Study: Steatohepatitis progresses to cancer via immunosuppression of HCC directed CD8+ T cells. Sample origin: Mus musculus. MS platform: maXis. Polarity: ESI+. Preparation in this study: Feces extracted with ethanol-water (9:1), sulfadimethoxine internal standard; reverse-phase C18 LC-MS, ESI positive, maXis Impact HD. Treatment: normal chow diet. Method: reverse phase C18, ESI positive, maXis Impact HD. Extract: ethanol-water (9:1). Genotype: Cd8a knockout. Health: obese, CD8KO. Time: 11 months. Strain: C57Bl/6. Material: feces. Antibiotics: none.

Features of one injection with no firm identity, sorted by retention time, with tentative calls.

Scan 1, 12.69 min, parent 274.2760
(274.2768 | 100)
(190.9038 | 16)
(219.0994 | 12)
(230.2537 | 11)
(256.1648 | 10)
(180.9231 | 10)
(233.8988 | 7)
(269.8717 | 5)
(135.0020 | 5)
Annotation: Ion formula probably C16H36NO2+.

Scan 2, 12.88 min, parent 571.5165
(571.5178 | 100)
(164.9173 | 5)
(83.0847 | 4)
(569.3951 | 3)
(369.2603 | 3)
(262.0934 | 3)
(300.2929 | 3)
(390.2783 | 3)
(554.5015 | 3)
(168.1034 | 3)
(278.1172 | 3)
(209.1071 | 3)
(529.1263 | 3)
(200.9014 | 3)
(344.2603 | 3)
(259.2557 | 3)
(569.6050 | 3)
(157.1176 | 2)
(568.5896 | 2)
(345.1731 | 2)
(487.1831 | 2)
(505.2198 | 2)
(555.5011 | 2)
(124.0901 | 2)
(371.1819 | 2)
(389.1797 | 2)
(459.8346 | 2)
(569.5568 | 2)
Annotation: Ion formula probably C35H68N2NaO2+. Another ion of the same compound would help confirm this.

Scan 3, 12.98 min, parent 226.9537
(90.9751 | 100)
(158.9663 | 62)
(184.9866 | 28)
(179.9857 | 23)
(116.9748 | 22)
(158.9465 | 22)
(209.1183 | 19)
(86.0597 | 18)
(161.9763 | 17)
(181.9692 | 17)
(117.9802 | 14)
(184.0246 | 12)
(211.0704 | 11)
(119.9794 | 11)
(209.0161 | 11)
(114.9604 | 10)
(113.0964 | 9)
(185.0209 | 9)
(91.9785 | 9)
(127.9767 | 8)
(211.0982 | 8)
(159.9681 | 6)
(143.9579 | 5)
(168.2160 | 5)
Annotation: Likely inorganic or metal-containing ion. This scan alone may not settle the call.

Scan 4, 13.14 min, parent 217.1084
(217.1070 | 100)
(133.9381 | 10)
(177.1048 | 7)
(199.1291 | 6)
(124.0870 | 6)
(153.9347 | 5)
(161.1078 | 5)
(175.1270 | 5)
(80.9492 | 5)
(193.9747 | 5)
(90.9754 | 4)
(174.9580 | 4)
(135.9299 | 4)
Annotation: Likely inorganic or metal-containing ion. This scan alone may not settle the call.

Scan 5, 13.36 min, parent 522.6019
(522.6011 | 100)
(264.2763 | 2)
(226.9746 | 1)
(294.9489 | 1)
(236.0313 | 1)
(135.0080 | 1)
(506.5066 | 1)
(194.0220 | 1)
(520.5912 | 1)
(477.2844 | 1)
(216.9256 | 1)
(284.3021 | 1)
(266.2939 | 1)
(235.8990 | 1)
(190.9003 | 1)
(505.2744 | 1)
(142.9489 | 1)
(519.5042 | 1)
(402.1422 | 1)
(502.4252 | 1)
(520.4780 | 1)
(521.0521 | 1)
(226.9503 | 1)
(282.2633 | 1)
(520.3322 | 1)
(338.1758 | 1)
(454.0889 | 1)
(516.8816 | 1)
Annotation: Ion formula probably C36H76N+. This scan alone may not settle the call.

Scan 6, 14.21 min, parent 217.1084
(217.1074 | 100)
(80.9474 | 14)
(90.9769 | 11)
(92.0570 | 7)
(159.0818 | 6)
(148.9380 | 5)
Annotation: Likely inorganic or metal-containing ion. This scan alone may not settle the call.

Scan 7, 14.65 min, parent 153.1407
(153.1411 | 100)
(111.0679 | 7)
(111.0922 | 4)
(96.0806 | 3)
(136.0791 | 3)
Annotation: The ion is C9H17N2+. This scan alone may not settle the call.

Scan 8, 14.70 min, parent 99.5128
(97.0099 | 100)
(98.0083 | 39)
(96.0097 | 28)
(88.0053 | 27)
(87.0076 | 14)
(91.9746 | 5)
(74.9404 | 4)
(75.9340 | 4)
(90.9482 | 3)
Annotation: Unknown.

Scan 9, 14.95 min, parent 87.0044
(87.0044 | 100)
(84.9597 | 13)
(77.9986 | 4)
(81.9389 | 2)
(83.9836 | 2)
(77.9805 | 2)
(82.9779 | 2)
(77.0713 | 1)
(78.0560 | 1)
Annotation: Not annotated.

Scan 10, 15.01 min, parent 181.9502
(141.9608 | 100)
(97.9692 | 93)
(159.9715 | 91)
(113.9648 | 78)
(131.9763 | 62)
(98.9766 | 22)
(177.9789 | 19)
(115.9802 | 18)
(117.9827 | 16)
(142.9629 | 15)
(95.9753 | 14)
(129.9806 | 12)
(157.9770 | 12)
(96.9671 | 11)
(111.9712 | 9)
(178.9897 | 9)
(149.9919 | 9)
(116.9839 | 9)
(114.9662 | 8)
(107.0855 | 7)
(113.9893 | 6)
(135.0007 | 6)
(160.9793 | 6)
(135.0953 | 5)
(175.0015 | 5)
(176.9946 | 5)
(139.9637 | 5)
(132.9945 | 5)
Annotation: Likely inorganic or metal-containing ion.

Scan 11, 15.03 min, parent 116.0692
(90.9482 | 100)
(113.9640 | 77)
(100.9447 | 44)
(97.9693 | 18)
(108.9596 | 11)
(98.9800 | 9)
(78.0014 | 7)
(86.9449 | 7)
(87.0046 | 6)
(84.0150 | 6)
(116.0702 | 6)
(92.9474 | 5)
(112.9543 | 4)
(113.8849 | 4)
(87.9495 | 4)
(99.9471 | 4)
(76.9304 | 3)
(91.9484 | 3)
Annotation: Ion formula probably C5H10NO2+. Much of the strong signal is not assigned to this ion.
